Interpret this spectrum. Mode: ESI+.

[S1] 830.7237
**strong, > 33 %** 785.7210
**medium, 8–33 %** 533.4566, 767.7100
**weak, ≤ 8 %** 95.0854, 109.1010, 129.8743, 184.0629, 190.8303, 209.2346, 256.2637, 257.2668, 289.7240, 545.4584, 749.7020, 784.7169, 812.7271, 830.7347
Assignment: Ion formula C52H96NO6+; adduct and structure open. This scan alone may not settle the call. Retention 679 s. Energy setting: 35.

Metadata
Sample origin: Homo sapiens
Instrument: Obitrap ID-X Tribrid
Method: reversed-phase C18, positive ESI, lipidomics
Clinical group: deceased body donor
Time: 834 days post-mortem
Material: tibial bone
Decomposition stage: Skeletonised
Study: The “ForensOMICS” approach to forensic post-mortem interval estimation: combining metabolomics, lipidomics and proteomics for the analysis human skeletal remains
